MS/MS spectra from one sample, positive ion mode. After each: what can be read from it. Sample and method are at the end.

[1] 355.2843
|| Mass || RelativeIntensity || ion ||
|| 55.0551 || 30 || C4H7+ ||
|| 67.0551 || 83 || C5H7+ ||
|| 69.0707 || 40 || C5H9+ ||
|| 79.0550 || 25 || C6H7+ ||
|| 81.0706 || 100 || C6H9+ ||
|| 83.0862 || 33 || C6H11+ ||
|| 91.0548 || 20 || C7H7+ ||
|| 93.0705 || 29 || C7H9+ ||
|| 95.0861 || 91 || C7H11+ ||
|| 97.1018 || 20 || C7H13+ ||
|| 107.0860 || 26 || C8H11+ ||
|| 109.1016 || 53 || C8H13+ ||
|| 121.1015 || 28 || C9H13+ ||
|| 123.1173 || 26 || C9H15+ ||
|| 245.2265 || 52 || C18H29+ ||
|| 263.2373 || 52 || C18H31O+ ||
|| 337.2740 || 38 || C21H37O3+ ||
|| 355.2829 || 41 || C21H39O4+ (precursor) ||
ID: Likely formula C21H38O4 ([M+H]+, ion C21H39O4+). Estimated probability 0.97. CE 27.5.

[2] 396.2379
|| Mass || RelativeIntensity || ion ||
|| 58.0659 || 4 || C3H8N+ ||
|| 69.0343 || 5 || C4H5O+ ||
|| 70.0659 || 9 || C4H8N+ ||
|| 85.0293 || 7 || C4H5O2+ ||
|| 96.0814 || 5 || C6H10N+ ||
|| 164.0703 || 5 || C9H10NO2+ ||
|| 178.1231 || 5 || C11H16NO+ ||
|| 192.1020 || 4 ||  ||
|| 203.1084 || 4 ||  ||
|| 229.1079 || 14 || C11H17O5+ ||
|| 230.1541 || 10 || C15H20NO+ ||
|| 258.1490 || 53 ||  ||
|| 273.1360 || 23 ||  ||
|| 302.1752 || 73 || C18H24NO3+ ||
|| 305.1624 || 7 ||  ||
|| 334.2013 || 100 || C19H28NO4+ ||
|| 378.2277 || 31 || C21H32NO5+ ||
|| 396.2383 || 87 || C21H34NO6+ (precursor) ||
ID: Likely formula C21H33NO6 ([M+H]+, ion C21H34NO6+). Estimated probability 0.78. CE 27.5.

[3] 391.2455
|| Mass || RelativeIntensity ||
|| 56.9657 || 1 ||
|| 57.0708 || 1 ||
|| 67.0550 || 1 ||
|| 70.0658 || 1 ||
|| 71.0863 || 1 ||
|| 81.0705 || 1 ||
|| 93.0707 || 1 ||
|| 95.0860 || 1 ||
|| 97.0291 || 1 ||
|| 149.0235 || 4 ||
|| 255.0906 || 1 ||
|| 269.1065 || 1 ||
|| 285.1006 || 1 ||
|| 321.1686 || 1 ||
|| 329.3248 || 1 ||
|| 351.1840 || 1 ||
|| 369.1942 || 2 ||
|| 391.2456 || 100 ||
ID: Small ions: 97.0291 C5H5O2+, 95.0860 C7H11+, 81.0705 C6H9+, 71.0863 C5H11+, 70.0658 C4H8N+. No formula scored well. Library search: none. CE 27.5.

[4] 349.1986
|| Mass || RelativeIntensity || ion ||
|| 55.0551 || 2 || C4H7+ ||
|| 67.0551 || 3 || C5H7+ ||
|| 69.0706 || 1 || C5H9+ ||
|| 79.0550 || 2 || C6H7+ ||
|| 81.0706 || 3 || C6H9+ ||
|| 91.0548 || 2 || C7H7+ ||
|| 93.0706 || 2 || C7H9+ ||
|| 95.0861 || 1 || C7H11+ ||
|| 105.0705 || 2 || C8H9+ ||
|| 107.0858 || 2 || C8H11+ ||
|| 119.0857 || 2 || C9H11+ ||
|| 137.0581 || 1 || C6H10NaO2+ ||
|| 145.1015 || 2 || C11H13+ ||
|| 159.1170 || 1 || C12H15+ ||
|| 253.1287 || 3 ||  ||
|| 257.1911 || 2 || C18H25O+ ||
|| 275.2012 || 2 || C18H27O2+ ||
|| 349.1988 || 100 || C18H30NaO5+ (precursor) ||
ID: Likely formula C18H30O5 ([M+Na]+, ion C18H30NaO5+). Estimated probability 0.78. CE 27.5.

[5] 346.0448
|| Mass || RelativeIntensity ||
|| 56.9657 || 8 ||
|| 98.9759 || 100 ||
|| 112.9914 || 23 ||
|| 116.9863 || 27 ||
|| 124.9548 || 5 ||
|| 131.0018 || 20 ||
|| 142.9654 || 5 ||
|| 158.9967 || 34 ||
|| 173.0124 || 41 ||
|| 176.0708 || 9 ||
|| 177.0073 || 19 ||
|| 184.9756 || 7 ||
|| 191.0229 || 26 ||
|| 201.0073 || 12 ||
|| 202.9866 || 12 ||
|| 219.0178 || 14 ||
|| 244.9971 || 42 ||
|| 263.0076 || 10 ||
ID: Likely metal adduct ion. Estimated probability 0.80. CE 27.5.

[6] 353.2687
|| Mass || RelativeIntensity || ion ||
|| 67.0551 || 72 || C5H7+ ||
|| 79.0549 || 40 || C6H7+ ||
|| 81.0706 || 82 || C6H9+ ||
|| 91.0548 || 18 || C7H7+ ||
|| 93.0704 || 57 || C7H9+ ||
|| 95.0861 || 61 || C7H11+ ||
|| 105.0703 || 19 || C8H9+ ||
|| 107.0860 || 38 || C8H11+ ||
|| 109.1016 || 33 || C8H13+ ||
|| 119.0858 || 15 || C9H11+ ||
|| 121.1014 || 35 || C9H13+ ||
|| 123.1171 || 17 || C9H15+ ||
|| 131.0857 || 19 || C10H11+ ||
|| 135.1169 || 27 || C10H15+ ||
|| 149.1327 || 18 || C11H17+ ||
|| 243.2109 || 29 || C18H27+ ||
|| 261.2214 || 100 || C18H29O+ ||
|| 353.2689 || 37 || C21H37O4+ (precursor) ||
ID: A weak lead: MG 18:3, C21H36O4, [M+H]+. Estimated probability 0.57. CE 27.5.

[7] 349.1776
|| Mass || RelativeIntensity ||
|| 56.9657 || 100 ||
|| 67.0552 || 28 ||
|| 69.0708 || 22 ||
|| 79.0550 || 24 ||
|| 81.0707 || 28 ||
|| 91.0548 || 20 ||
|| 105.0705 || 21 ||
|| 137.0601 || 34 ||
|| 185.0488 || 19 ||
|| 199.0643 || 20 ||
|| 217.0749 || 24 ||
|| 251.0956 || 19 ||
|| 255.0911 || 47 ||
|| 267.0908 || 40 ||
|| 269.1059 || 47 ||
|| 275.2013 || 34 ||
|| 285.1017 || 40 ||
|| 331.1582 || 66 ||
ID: Reads as calcium adduct ion (CaC14H31NO6+). Estimated probability 0.53. CE 27.5.

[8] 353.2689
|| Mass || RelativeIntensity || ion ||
|| 67.0551 || 73 || C5H7+ ||
|| 79.0549 || 38 || C6H7+ ||
|| 81.0706 || 74 || C6H9+ ||
|| 91.0548 || 19 || C7H7+ ||
|| 93.0705 || 50 || C7H9+ ||
|| 95.0861 || 57 || C7H11+ ||
|| 107.0860 || 32 || C8H11+ ||
|| 109.1016 || 31 || C8H13+ ||
|| 119.0859 || 14 || C9H11+ ||
|| 121.1015 || 29 || C9H13+ ||
|| 123.1172 || 18 || C9H15+ ||
|| 131.0857 || 18 || C10H11+ ||
|| 135.1170 || 23 || C10H15+ ||
|| 149.1326 || 18 || C11H17+ ||
|| 173.1327 || 16 || C13H17+ ||
|| 243.2109 || 26 || C18H27+ ||
|| 261.2215 || 100 || C18H29O+ ||
|| 353.2689 || 30 || C21H37O4+ (precursor) ||
ID: A weak lead: MG 18:3, C21H36O4, [M+H]+. Estimated probability 0.57. CE 27.5.

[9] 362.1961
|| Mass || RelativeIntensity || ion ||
|| 192.1019 || 2 || C11H14NO2+ ||
|| 229.1091 || 1 || C14H15NO2+• ||
|| 240.1015 || 2 ||  ||
|| 242.1173 || 2 || C15H16NO2+ ||
|| 254.1179 || 1 ||  ||
|| 256.1333 || 6 || C16H18NO2+ ||
|| 260.1286 || 2 || C15H18NO3+ ||
|| 272.1281 || 4 || C16H18NO3+ ||
|| 280.1331 || 1 || C18H18NO2+ ||
|| 286.1436 || 4 || C17H20NO3+ ||
|| 298.1442 || 1 || C18H20NO3+ ||
|| 316.1544 || 2 || C18H22NO4+ ||
|| 318.1695 || 1 || C18H24NO4+ ||
|| 330.1700 || 5 || C19H24NO4+ ||
|| 332.1857 || 1 || C19H26NO4+ ||
|| 346.1649 || 5 || C19H24NO5+ ||
|| 347.1725 || 2 || C19H25NO5+• ||
|| 362.1960 || 100 || C20H28NO5+ (precursor) ||
ID: Tentatively COc1cc2c(cc1OC)C13CC(OC)C(O)C=C1CCN3CC2OC or a related isomer (C20H27NO5, [M+H]+). Estimated probability 0.50. CE 27.5.
Candidates for C20H27NO5 [M+H]+, with the chance of each: COc1cc2c(cc1OC)C13CC(OC)C(O)C=C1CCN3CC2OC (0.39) | other (0.61)

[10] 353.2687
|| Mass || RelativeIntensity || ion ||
|| 67.0551 || 92 || C5H7+ ||
|| 79.0550 || 39 || C6H7+ ||
|| 81.0706 || 98 || C6H9+ ||
|| 91.0548 || 22 || C7H7+ ||
|| 93.0704 || 55 || C7H9+ ||
|| 95.0861 || 68 || C7H11+ ||
|| 107.0860 || 36 || C8H11+ ||
|| 109.1016 || 38 || C8H13+ ||
|| 121.1015 || 34 || C9H13+ ||
|| 123.1171 || 19 || C9H15+ ||
|| 131.0857 || 17 || C10H11+ ||
|| 135.1169 || 27 || C10H15+ ||
|| 145.1013 || 17 || C11H13+ ||
|| 149.1327 || 19 || C11H17+ ||
|| 243.2108 || 26 || C18H27+ ||
|| 261.2215 || 100 || C18H29O+ ||
|| 335.2577 || 19 || C21H35O3+ ||
|| 353.2691 || 36 || C21H37O4+ (precursor) ||
ID: A weak lead: MG 18:3, C21H36O4, [M+H]+. Estimated probability 0.57. CE 27.5.

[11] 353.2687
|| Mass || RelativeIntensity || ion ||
|| 67.0551 || 84 || C5H7+ ||
|| 79.0549 || 51 || C6H7+ ||
|| 81.0706 || 88 || C6H9+ ||
|| 91.0548 || 25 || C7H7+ ||
|| 93.0705 || 71 || C7H9+ ||
|| 95.0861 || 67 || C7H11+ ||
|| 105.0704 || 20 || C8H9+ ||
|| 107.0860 || 41 || C8H11+ ||
|| 109.1017 || 27 || C8H13+ ||
|| 121.1015 || 35 || C9H13+ ||
|| 131.0857 || 25 || C10H11+ ||
|| 135.1169 || 28 || C10H15+ ||
|| 145.1012 || 18 || C11H13+ ||
|| 149.1326 || 25 || C11H17+ ||
|| 163.1480 || 17 || C12H19+ ||
|| 173.1325 || 15 || C13H17+ ||
|| 243.2109 || 42 || C18H27+ ||
|| 261.2215 || 100 || C18H29O+ ||
ID: A weak lead: MG 18:3, C21H36O4, [M+H]+. Estimated probability 0.57. CE 27.5.

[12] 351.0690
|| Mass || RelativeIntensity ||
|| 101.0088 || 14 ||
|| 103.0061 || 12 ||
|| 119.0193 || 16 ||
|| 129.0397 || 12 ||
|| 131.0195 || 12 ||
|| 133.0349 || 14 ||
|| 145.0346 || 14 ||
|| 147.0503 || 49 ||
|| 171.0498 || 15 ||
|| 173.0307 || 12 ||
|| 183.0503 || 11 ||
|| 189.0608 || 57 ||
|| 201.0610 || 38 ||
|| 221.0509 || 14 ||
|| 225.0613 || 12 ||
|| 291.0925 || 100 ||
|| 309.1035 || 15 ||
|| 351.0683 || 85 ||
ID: No formula scored well. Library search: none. CE 27.5.

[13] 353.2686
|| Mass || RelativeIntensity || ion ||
|| 67.0551 || 94 || C5H7+ ||
|| 79.0550 || 38 || C6H7+ ||
|| 81.0706 || 97 || C6H9+ ||
|| 91.0548 || 17 || C7H7+ ||
|| 93.0705 || 56 || C7H9+ ||
|| 95.0861 || 77 || C7H11+ ||
|| 105.0702 || 16 || C8H9+ ||
|| 107.0861 || 35 || C8H11+ ||
|| 109.1016 || 42 || C8H13+ ||
|| 121.1015 || 30 || C9H13+ ||
|| 123.1172 || 19 || C9H15+ ||
|| 131.0858 || 18 || C10H11+ ||
|| 135.1170 || 26 || C10H15+ ||
|| 149.1326 || 21 || C11H17+ ||
|| 243.2110 || 27 || C18H27+ ||
|| 261.2216 || 100 || C18H29O+ ||
|| 335.2588 || 18 || C21H35O3+ ||
|| 353.2695 || 37 || C21H37O4+ (precursor) ||
ID: A weak lead: MG 18:3, C21H36O4, [M+H]+. Estimated probability 0.57. CE 27.5.

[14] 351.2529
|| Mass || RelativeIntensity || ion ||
|| 67.0550 || 51 || C5H7+ ||
|| 79.0549 || 65 || C6H7+ ||
|| 81.0706 || 70 || C6H9+ ||
|| 91.0548 || 56 || C7H7+ ||
|| 93.0704 || 85 || C7H9+ ||
|| 95.0861 || 38 || C7H11+ ||
|| 105.0703 || 56 || C8H9+ ||
|| 107.0859 || 55 || C8H11+ ||
|| 119.0858 || 58 || C9H11+ ||
|| 121.1015 || 37 || C9H13+ ||
|| 133.1013 || 58 || C10H13+ ||
|| 135.1169 || 44 || C10H15+ ||
|| 137.0598 || 37 || C8H9O2+ ||
|| 147.1171 || 47 || C11H15+ ||
|| 161.1326 || 42 || C12H17+ ||
|| 241.1951 || 39 || C18H25+ ||
|| 259.2058 || 100 || C18H27O+ ||
|| 351.2530 || 87 || C21H35O4+ (precursor) ||
ID: Likely formula C21H34O4 ([M+H]+, ion C21H35O4+). Estimated probability 0.93. CE 27.5.

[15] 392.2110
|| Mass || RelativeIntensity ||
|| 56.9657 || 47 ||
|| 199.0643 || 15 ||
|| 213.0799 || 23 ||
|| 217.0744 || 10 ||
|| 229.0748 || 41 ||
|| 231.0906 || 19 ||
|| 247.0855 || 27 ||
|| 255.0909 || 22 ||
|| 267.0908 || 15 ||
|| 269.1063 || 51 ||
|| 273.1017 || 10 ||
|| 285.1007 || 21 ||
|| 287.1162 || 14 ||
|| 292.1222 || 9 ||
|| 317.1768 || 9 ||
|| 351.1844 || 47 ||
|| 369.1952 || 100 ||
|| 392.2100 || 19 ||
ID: Reads as calcium adduct ion (CaC17H37N2O3Cl+). Estimated probability 0.67. CE 27.5.

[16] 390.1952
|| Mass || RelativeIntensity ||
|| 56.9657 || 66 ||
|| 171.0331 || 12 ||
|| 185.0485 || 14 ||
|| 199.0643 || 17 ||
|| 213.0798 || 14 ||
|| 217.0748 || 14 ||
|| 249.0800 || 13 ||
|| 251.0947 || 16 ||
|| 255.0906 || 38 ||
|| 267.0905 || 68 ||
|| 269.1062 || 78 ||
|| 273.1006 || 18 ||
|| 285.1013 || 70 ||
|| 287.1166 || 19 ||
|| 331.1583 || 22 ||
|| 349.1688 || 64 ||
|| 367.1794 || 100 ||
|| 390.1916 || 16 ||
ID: Likely metal adduct ion. Estimated probability 0.69. CE 27.5.

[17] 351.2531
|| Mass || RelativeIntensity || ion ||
|| 67.0551 || 50 || C5H7+ ||
|| 79.0550 || 67 || C6H7+ ||
|| 81.0706 || 50 || C6H9+ ||
|| 91.0548 || 52 || C7H7+ ||
|| 93.0705 || 85 || C7H9+ ||
|| 95.0861 || 37 || C7H11+ ||
|| 105.0704 || 54 || C8H9+ ||
|| 107.0860 || 56 || C8H11+ ||
|| 119.0859 || 54 || C9H11+ ||
|| 121.1015 || 43 || C9H13+ ||
|| 133.1014 || 42 || C10H13+ ||
|| 135.1170 || 40 || C10H15+ ||
|| 147.1169 || 49 || C11H15+ ||
|| 149.1326 || 27 || C11H17+ ||
|| 161.1325 || 41 || C12H17+ ||
|| 241.1956 || 35 || C18H25+ ||
|| 259.2059 || 100 || C18H27O+ ||
|| 351.2532 || 84 || C21H35O4+ (precursor) ||
ID: Likely formula C21H34O4 ([M+H]+, ion C21H35O4+). Estimated probability 0.93. CE 27.5.

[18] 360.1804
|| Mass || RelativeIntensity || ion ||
|| 58.0661 || 18 || C3H8N+ ||
|| 131.0495 || 2 || C9H7O+ ||
|| 137.0599 || 7 || C8H9O2+ ||
|| 151.0753 || 3 || C9H11O2+ ||
|| 159.0443 || 3 || C10H7O2+ ||
|| 191.0704 || 1 || C11H11O3+ ||
|| 193.1100 || 2 || C11H15NO2+• ||
|| 244.1337 || 1 || C15H18NO2+ ||
|| 253.0858 || 2 ||  ||
|| 267.1017 || 1 || C17H15O3+ ||
|| 271.0974 || 2 || C16H15O4+ ||
|| 283.0972 || 2 || C17H15O4+ ||
|| 285.1119 || 2 || C17H17O4+ ||
|| 288.0988 || 1 ||  ||
|| 299.0917 || 2 ||  ||
|| 328.1542 || 2 || C19H22NO4+ ||
|| 345.1580 || 7 || C19H23NO5+• ||
|| 360.1808 || 100 || C20H26NO5+ (precursor) ||
ID: Likely formula C20H25NO5 ([M+H]+, ion C20H26NO5+). Estimated probability 0.71. CE 27.5.
Candidates for C20H25NO5 [M+H]+, with the chance of each: COC1=CC2C3Cc4c(CO)cc(OC)c(O)c4C2(CCN3C)CC1=O (0.21) | COC1=CC2C3C(CO)c4ccc(OC)c(O)c4C2(CCN3C)CC1=O (0.09) | COC1=C(OC)C2C3Cc4ccc(O)c(OC)c4C2(CCN3C)CC1=O (0.05) | other (0.65)

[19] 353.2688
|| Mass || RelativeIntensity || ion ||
|| 67.0551 || 95 || C5H7+ ||
|| 79.0550 || 44 || C6H7+ ||
|| 81.0706 || 100 || C6H9+ ||
|| 91.0549 || 19 || C7H7+ ||
|| 93.0705 || 55 || C7H9+ ||
|| 95.0861 || 73 || C7H11+ ||
|| 107.0860 || 34 || C8H11+ ||
|| 109.1016 || 42 || C8H13+ ||
|| 121.1015 || 31 || C9H13+ ||
|| 123.1172 || 22 || C9H15+ ||
|| 131.0857 || 22 || C10H11+ ||
|| 135.1170 || 28 || C10H15+ ||
|| 149.1327 || 20 || C11H17+ ||
|| 173.1327 || 18 || C13H17+ ||
|| 243.2112 || 27 || C18H27+ ||
|| 261.2216 || 98 || C18H29O+ ||
|| 335.2585 || 19 || C21H35O3+ ||
|| 353.2690 || 34 || C21H37O4+ (precursor) ||
ID: A weak lead: MG 18:3, C21H36O4, [M+H]+. Estimated probability 0.57. CE 27.5.

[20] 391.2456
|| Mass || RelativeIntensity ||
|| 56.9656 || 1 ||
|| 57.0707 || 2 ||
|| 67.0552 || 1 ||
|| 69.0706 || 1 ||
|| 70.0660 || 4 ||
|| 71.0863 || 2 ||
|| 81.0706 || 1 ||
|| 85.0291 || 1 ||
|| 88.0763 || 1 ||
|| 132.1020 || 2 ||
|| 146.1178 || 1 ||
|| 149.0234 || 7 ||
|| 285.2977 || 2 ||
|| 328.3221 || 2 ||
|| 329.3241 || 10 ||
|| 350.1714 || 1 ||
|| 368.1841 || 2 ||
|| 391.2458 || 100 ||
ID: Small ions: 146.1178 C7H16NO2+, 132.1020 C6H14NO2+, 88.0763 C4H10NO+, 85.0291 C4H5O2+, 81.0706 C6H9+, 71.0863 C5H11+, 69.0706 C5H9+. No formula scored well. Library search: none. CE 27.5.

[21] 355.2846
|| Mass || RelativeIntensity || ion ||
|| 55.0550 || 32 || C4H7+ ||
|| 67.0551 || 92 || C5H7+ ||
|| 69.0708 || 45 || C5H9+ ||
|| 79.0551 || 31 || C6H7+ ||
|| 81.0706 || 100 || C6H9+ ||
|| 83.0861 || 31 || C6H11+ ||
|| 91.0547 || 29 || C7H7+ ||
|| 93.0706 || 42 || C7H9+ ||
|| 95.0861 || 100 || C7H11+ ||
|| 107.0857 || 23 || C8H11+ ||
|| 109.1017 || 43 || C8H13+ ||
|| 121.1014 || 25 || C9H13+ ||
|| 123.1170 || 26 || C9H15+ ||
|| 229.0762 || 39 ||  ||
|| 245.2263 || 55 || C18H29+ ||
|| 263.2374 || 60 || C18H31O+ ||
|| 305.1176 || 31 ||  ||
|| 337.2744 || 36 || C21H37O3+ ||
ID: Likely formula C21H38O4 ([M+H]+, ion C21H39O4+). Estimated probability 0.93. CE 27.5.

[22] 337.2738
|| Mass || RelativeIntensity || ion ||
|| 55.0552 || 24 || C4H7+ ||
|| 57.0344 || 14 || C3H5O+ ||
|| 67.0551 || 49 || C5H7+ ||
|| 69.0707 || 30 || C5H9+ ||
|| 79.0549 || 14 || C6H7+ ||
|| 81.0706 || 46 || C6H9+ ||
|| 83.0864 || 14 || C6H11+ ||
|| 91.0548 || 9 || C7H7+ ||
|| 93.0705 || 13 || C7H9+ ||
|| 95.0861 || 34 || C7H11+ ||
|| 97.1017 || 8 || C7H13+ ||
|| 105.0705 || 6 || C8H9+ ||
|| 107.0860 || 7 || C8H11+ ||
|| 109.1017 || 16 || C8H13+ ||
|| 121.1014 || 6 || C9H13+ ||
|| 123.1173 || 6 || C9H15+ ||
|| 133.1015 || 6 || C10H13+ ||
|| 337.2740 || 100 || C21H37O3+ (precursor) ||
ID: Likely the lipid MG 18:2 (C21H38O4, [M+H-H2O]+). Estimated probability 0.70. CE 27.5.

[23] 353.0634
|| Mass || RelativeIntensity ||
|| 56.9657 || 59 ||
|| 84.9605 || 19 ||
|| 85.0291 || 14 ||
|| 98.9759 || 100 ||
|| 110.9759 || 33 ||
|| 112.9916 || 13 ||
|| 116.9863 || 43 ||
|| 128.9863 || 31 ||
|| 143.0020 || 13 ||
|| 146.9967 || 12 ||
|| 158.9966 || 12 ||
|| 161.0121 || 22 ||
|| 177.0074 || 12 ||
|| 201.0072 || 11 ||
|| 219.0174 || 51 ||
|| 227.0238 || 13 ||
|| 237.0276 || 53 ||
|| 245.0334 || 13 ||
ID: Reads as calcium adduct ion (CaC10H19NO10+). Estimated probability 0.50. CE 27.5.

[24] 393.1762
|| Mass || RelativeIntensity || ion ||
|| 57.0342 || 6 || C3H5O+ ||
|| 67.0551 || 100 || C5H7+ ||
|| 69.0343 || 23 || C4H5O+ ||
|| 81.0344 || 8 || C5H5O+ ||
|| 81.0707 || 6 || C6H9+ ||
|| 85.0291 || 54 || C4H5O2+ ||
|| 87.0084 || 25 || C3H3O3+ ||
|| 97.0289 || 19 || C5H5O2+ ||
|| 105.0187 || 41 || C3H5O4+ ||
|| 109.0289 || 10 || C6H5O2+ ||
|| 109.1016 || 58 || C8H13+ ||
|| 127.0392 || 32 || C6H7O3+ ||
|| 127.1119 || 7 || C8H15O+ ||
|| 145.0498 || 12 || C6H9O4+ ||
|| 231.0494 || 7 || C9H11O7+ ||
|| 308.0685 || 6 ||  ||
|| 351.0868 || 7 ||  ||
|| 365.1017 || 7 ||  ||
ID: Likely formula C17H28O10 ([M+H]+, ion C17H29O10+). Estimated probability 0.84. CE 27.5.

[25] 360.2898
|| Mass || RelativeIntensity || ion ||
|| 67.0551 || 1 || C5H7+ ||
|| 69.0706 || 1 || C5H9+ ||
|| 71.0499 || 1 || C4H7O+ ||
|| 79.0549 || 1 ||  ||
|| 106.0655 || 2 || C7H8N+ ||
|| 118.0654 || 3 || C8H8N+ ||
|| 131.0731 || 2 ||  ||
|| 132.0806 || 1 || C9H10N+ ||
|| 146.0965 || 3 || C10H12N+ ||
|| 160.1122 || 4 || C11H14N+ ||
|| 173.1172 || 1 ||  ||
|| 188.1434 || 2 || C13H18N+ ||
|| 202.1591 || 2 || C14H20N+ ||
|| 216.1750 || 3 || C15H22N+ ||
|| 244.2063 || 4 || C17H26N+ ||
|| 272.2008 || 23 || C18H26NO+ ||
|| 290.2116 || 4 || C18H28NO2+ ||
|| 360.2896 || 100 || C23H38NO2+ (precursor) ||
ID: Likely formula C23H37NO2 ([M+H]+, ion C23H38NO2+). Estimated probability 0.80. CE 27.5.

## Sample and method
Organism listed for the study: Erythrina variegata
Mass spectrometer: Q Exactive
Study: Reference metabolome of Erythrina variegata, several tissues, redundant spectra removed
